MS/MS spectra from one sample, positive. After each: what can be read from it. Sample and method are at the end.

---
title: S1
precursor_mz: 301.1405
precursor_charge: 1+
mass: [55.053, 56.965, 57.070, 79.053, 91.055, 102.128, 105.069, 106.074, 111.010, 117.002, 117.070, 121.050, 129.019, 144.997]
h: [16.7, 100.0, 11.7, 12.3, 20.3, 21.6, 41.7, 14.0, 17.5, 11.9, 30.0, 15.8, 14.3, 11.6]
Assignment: Best ion formula, uncertain: C16H22NaO4+. Some main peaks are unassigned, so the spectrum may be mixed. It comes off at 13.1 min.

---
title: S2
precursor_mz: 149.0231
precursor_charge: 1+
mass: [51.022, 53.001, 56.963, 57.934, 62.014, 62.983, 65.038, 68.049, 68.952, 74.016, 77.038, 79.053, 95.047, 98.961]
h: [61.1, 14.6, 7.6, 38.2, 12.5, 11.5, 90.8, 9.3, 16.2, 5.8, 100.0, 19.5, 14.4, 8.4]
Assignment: The ion is C8H5O3+. This scan alone may not settle the call. Confidence 0.98. It comes off at 13.1 min.
Annotated peaks: m/z 51.022 C4H3+ (C4H2O3 lost); m/z 53.001 C3HO+ (C5H4O2 lost); m/z 65.038 C5H5+ (C3O3 lost); m/z 77.038 C6H5+ (C2O3 lost)

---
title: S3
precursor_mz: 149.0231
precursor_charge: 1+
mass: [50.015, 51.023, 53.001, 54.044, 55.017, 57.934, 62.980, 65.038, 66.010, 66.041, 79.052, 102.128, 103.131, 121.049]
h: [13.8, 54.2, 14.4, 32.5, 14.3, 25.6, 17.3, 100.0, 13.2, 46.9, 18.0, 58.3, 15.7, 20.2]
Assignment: The ion is C8H5O3+. Some main peaks are unassigned, so the spectrum may be mixed. It comes off at 13.2 min.

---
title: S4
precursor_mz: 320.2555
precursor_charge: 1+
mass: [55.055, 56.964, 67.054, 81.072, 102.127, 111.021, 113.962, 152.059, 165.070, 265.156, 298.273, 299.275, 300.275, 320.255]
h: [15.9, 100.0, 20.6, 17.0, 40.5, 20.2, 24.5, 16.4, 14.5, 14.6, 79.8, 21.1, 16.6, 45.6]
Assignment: The ion is C18H35NNaO2+. Another ion of the same compound would help confirm this. Some main peaks are unassigned, so the spectrum may be mixed. It comes off at 13.4 min.

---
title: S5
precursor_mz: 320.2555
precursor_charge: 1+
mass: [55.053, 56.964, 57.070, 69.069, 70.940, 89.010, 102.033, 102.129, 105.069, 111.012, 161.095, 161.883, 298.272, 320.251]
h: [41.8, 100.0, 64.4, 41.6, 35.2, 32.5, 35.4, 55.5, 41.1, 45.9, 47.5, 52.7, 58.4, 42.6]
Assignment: The ion is C18H35NNaO2+. Another ion of the same compound would help confirm this. Some main peaks are unassigned, so the spectrum may be mixed. It comes off at 13.5 min.

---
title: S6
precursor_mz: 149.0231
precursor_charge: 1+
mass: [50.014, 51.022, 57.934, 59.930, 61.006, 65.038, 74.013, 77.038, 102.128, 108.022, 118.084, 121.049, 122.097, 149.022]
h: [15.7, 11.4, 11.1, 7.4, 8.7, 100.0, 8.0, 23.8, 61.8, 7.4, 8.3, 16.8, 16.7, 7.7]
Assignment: Best ion formula, uncertain: C8H5O3+. Confidence 0.89. It comes off at 13.6 min.
Annotated peaks: m/z 50.014 C4H2+•; m/z 51.022 C4H3+ (C4H2O3 lost); m/z 65.038 C5H5+ (C3O3 lost); m/z 77.038 C6H5+ (C2O3 lost); m/z 149.022 precursor

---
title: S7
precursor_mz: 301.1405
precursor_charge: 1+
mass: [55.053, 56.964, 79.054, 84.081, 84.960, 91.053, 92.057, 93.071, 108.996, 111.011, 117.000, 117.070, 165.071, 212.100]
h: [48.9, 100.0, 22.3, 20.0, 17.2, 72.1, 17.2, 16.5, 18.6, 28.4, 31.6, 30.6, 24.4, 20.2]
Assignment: By mass alone: 117.070 C9H9+, 84.081 C5H10N+, 79.054 C6H7+. Possible markers: 84.081 (lysine or pipecolate immonium). It comes off at 13.6 min.

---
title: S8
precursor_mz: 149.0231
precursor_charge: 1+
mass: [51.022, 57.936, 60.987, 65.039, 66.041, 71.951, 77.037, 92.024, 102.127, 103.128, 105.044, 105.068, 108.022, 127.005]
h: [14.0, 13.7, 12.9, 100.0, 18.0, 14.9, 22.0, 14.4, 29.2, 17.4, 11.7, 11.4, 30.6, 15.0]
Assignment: Best ion formula, uncertain: C8H5O3+. Some main peaks are unassigned, so the spectrum may be mixed. It comes off at 13.6 min.

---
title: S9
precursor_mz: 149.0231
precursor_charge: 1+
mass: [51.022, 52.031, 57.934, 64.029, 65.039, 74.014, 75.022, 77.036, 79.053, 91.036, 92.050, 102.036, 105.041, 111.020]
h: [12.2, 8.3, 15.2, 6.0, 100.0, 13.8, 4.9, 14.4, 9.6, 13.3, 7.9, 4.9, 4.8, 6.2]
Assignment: Best ion formula, uncertain: C8H5O3+. Confidence 0.89. It comes off at 13.7 min.
Annotated peaks: m/z 51.022 C4H3+ (C4H2O3 lost); m/z 65.039 C5H5+ (C3O3 lost)

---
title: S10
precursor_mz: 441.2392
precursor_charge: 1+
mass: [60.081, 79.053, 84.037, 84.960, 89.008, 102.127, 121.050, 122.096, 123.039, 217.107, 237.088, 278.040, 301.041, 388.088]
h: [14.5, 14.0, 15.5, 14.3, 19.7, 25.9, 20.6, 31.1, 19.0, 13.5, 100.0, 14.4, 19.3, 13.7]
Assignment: Best ion formula, uncertain: C25H33N2O5+. It comes off at 13.7 min.

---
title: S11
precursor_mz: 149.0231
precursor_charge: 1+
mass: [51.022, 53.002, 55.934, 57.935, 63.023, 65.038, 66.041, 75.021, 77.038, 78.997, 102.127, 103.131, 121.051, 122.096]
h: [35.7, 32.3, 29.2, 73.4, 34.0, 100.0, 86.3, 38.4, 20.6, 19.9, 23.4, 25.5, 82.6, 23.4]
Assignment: Best ion formula, uncertain: C8H5O3+. Some main peaks are unassigned, so the spectrum may be mixed. It comes off at 13.8 min.

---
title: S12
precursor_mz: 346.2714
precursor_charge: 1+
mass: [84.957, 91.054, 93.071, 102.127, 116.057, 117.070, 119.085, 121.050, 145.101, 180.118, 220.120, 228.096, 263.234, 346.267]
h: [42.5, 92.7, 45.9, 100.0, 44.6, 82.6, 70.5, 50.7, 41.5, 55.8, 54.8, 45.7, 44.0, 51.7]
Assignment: By mass alone: 145.101 C11H13+, 119.085 C9H11+, 117.070 C9H9+, 102.127 C6H16N+, 91.054 C7H7+. Possible markers: 91.054 (benzyl or tropylium). It comes off at 13.9 min.

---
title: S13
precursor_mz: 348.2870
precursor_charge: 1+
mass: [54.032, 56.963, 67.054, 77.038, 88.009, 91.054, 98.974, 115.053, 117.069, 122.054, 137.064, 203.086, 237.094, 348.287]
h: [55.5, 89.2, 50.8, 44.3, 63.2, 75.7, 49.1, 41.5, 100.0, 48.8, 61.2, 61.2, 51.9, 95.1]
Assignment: The ion is C20H39NNaO2+. Another ion of the same compound would help confirm this. Some main peaks are unassigned, so the spectrum may be mixed. It comes off at 14.1 min.

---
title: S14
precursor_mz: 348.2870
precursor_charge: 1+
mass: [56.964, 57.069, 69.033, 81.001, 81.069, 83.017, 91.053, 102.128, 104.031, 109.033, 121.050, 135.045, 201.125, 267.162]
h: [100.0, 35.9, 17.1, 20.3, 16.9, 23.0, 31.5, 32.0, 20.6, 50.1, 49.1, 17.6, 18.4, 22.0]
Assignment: The ion is C20H39NNaO2+. Another ion of the same compound would help confirm this. Some main peaks are unassigned, so the spectrum may be mixed. It comes off at 14.2 min.

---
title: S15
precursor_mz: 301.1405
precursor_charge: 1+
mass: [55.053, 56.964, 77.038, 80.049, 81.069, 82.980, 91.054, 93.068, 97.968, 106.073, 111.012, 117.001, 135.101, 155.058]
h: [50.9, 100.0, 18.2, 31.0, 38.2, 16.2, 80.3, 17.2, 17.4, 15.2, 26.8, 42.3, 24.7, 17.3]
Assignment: Best ion formula, uncertain: C16H22NaO4+. Some main peaks are unassigned, so the spectrum may be mixed. It comes off at 14.2 min.

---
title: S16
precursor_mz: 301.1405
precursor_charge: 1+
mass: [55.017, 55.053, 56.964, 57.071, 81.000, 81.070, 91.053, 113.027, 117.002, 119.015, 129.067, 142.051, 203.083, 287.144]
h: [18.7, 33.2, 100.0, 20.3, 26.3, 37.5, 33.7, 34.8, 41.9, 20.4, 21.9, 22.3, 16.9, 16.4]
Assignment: Best ion formula, uncertain: C16H22NaO4+. Some main peaks are unassigned, so the spectrum may be mixed. It comes off at 14.3 min.

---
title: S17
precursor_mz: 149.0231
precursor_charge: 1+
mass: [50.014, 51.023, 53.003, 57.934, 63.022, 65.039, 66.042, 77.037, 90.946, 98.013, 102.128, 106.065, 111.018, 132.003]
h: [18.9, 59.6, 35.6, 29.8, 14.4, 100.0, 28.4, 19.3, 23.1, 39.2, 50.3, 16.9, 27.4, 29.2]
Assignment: The ion is C8H5O3+. Some main peaks are unassigned, so the spectrum may be mixed. It comes off at 14.3 min.

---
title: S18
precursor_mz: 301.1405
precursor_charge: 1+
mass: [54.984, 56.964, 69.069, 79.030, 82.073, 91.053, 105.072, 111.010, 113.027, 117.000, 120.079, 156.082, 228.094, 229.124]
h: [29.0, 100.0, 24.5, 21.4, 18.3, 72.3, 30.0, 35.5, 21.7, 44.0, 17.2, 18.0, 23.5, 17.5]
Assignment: By mass alone: 69.069 C5H9+. It comes off at 14.4 min.

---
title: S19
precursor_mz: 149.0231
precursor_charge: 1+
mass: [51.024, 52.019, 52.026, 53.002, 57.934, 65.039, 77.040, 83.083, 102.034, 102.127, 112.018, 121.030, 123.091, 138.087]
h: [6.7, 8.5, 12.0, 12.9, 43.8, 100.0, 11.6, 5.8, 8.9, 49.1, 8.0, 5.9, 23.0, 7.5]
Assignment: The ion is C8H5O3+. Some main peaks are unassigned, so the spectrum may be mixed. It comes off at 14.4 min.

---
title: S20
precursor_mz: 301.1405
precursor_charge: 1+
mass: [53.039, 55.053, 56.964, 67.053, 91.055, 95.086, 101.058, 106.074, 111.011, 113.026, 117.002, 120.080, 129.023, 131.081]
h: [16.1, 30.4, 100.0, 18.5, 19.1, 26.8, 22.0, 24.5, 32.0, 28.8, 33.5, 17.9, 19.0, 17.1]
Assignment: By mass alone: 131.081 C5H11N2O2+, 120.080 C8H10N+, 95.086 C7H11+, 91.055 C7H7+, 55.053 C4H7+, 53.039 C4H5+. Possible markers: 120.080 (phenylalanine immonium), 91.055 (benzyl or tropylium). It comes off at 14.4 min.

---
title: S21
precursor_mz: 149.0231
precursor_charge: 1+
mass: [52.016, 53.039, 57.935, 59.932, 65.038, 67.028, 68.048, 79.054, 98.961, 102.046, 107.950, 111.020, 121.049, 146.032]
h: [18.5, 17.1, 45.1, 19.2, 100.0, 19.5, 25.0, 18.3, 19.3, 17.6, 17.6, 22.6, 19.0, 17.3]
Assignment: Best ion formula, uncertain: C8H5O3+. Some main peaks are unassigned, so the spectrum may be mixed. It comes off at 14.4 min.

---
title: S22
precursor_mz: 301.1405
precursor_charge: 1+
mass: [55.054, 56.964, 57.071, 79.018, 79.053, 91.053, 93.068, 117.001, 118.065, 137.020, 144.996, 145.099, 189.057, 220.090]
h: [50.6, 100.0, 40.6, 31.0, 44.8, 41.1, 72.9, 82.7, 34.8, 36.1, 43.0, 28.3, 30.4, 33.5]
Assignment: Best ion formula, uncertain: C16H22NaO4+. It comes off at 14.5 min.

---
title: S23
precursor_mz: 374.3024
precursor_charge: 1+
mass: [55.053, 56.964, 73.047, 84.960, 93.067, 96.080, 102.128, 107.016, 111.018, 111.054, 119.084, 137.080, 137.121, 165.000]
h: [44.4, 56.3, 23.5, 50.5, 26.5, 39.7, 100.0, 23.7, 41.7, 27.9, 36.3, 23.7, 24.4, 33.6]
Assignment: The ion is C22H41NNaO2+. Another ion of the same compound would help confirm this. Some main peaks are unassigned, so the spectrum may be mixed. It comes off at 14.5 min.

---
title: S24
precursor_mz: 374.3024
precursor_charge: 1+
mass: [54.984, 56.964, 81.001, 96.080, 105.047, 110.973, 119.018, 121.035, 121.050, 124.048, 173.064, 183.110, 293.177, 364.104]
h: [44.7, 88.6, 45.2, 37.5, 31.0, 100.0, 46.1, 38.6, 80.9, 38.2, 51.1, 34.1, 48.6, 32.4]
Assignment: The ion is C22H41NNaO2+. Another ion of the same compound would help confirm this. Some main peaks are unassigned, so the spectrum may be mixed. It comes off at 14.6 min.

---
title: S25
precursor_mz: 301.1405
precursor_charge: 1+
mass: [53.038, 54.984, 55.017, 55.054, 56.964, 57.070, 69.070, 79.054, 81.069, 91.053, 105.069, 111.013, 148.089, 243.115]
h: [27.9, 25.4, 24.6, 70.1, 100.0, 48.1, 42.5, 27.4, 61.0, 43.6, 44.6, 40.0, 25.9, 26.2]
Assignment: Best ion formula, uncertain: C16H22NaO4+. Confidence 0.84. It comes off at 14.7 min.
Annotated peaks: m/z 53.038 C4H5+; m/z 55.017 C3H3O+; m/z 55.054 C4H7+; m/z 57.070 C4H9+; m/z 69.070 C5H9+; m/z 79.054 C6H7+; m/z 81.069 C6H9+; m/z 91.053 C7H7+

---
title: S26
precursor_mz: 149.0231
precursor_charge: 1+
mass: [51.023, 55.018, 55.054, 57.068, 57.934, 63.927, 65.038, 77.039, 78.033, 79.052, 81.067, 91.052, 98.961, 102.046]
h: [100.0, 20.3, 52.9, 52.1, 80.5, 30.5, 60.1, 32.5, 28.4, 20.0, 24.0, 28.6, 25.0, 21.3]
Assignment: The ion is C8H5O3+. Some main peaks are unassigned, so the spectrum may be mixed. It comes off at 14.7 min.

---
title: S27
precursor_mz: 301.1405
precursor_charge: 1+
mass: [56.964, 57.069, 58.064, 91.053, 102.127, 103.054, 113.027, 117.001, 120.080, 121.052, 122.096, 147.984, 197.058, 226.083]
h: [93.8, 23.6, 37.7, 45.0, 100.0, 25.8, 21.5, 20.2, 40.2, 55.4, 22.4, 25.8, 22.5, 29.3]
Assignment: By mass alone: 122.096 C8H12N+, 103.054 C8H7+, 102.127 C6H16N+. It comes off at 14.8 min.

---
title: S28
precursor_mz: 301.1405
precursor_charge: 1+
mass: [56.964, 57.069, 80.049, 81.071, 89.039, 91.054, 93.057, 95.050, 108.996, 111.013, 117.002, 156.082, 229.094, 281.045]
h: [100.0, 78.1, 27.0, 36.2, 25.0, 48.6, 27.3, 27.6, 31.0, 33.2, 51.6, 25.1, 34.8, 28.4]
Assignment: By mass alone: 91.054 C7H7+, 80.049 C5H6N+. Possible markers: 91.054 (benzyl or tropylium). It comes off at 14.9 min.

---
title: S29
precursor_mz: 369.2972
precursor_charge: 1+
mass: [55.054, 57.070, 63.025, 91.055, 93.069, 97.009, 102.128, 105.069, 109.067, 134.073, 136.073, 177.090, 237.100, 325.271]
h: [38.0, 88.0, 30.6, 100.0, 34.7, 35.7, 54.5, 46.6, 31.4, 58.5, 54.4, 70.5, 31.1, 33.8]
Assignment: By mass alone: 102.128 C6H16N+, 93.069 C7H9+, 57.070 C4H9+, 55.054 C4H7+. It comes off at 15.1 min.

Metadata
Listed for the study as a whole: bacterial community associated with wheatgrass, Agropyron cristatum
Mass spectrometer: Agilent iFunnel 6550 Q-ToF LC/MS System
Study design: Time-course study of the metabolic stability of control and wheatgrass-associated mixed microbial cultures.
Material: mixed microbial culture
Data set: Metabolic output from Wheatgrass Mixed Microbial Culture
Tags: stability, MMC
